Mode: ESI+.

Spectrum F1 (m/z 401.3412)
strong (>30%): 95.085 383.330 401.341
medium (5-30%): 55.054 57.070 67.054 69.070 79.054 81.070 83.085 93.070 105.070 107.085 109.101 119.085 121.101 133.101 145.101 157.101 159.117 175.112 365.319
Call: Tentatively 7-Oxocholesterol, CC(C)CCCC(C)C1CCC2C3C(=O)C=C4CC(O)CCC4(C)C3CCC12C or a related isomer (C27H44O2, [M+H]+). Likely class: Steroids and steroid derivatives. tR 0.1 min.
Peak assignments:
  55.054 = C4H7+
  57.070 = C4H9+
  67.054 = C5H7+
  69.070 = C5H9+
  79.054 = C6H7+
  81.070 = C6H9+
  83.085 = C6H11+
  93.070 = C7H9+
  95.085 = C7H11+
  105.070 = C8H9+
  107.085 = C8H11+
  109.101 = C8H13+
  119.085 = C9H11+
  121.101 = C9H13+
  133.101 = C10H13+
  145.101 = C11H13+
  157.101 = C12H13+
  159.117 = C12H15+
  175.112 = C12H15O+
  365.319 = C27H41+
  383.330 = C27H43O+
  401.341 = precursor

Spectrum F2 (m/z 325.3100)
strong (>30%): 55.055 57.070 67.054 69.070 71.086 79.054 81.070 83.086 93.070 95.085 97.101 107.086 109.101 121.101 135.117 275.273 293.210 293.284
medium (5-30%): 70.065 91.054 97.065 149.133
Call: Neutral losses: CH4O to 293.284. Small ions: 121.101 C9H13+, 109.101 C8H13+, 107.086 C8H11+, 97.101 C7H13+, 97.065 C6H9O+, 95.085 C7H11+, 93.070 C7H9+, 91.054 C7H7+, 83.086 C6H11+, 81.070 C6H9+, 79.054 C6H7+, 71.086 C5H11+, 70.065 C4H8N+, 69.070 C5H9+, 67.054 C5H7+, 57.070 C4H9+, 55.055 C4H7+. Possible markers: 91.054 (benzyl or tropylium), 70.065 (proline immonium). tR 0.1 min.

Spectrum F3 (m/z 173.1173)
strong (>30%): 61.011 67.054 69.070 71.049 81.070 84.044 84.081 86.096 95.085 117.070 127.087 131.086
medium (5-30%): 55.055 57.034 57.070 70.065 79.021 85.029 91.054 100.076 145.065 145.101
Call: Small ions: 127.087 C6H11N2O+, 100.076 C5H10NO+, 95.085 C7H11+, 85.029 C4H5O2+, 81.070 C6H9+, 71.049 C4H7O+, 69.070 C5H9+, 67.054 C5H7+, 57.070 C4H9+, 57.034 C3H5O+, 55.055 C4H7+. tR 0.1 min.

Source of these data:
Organism or sample type: Mus musculus
MS platform: Q Exactive
Run details: distance from anus: 35 cm; time: 89 days post infection; material: small intestine tissue; method: C8 reverse phase, positive mode, Q Exactive ddMS2; setting: jejunum; treatment: uninfected control; health: healthy
Dataset: Mice GIMap Small-Intestine Positive
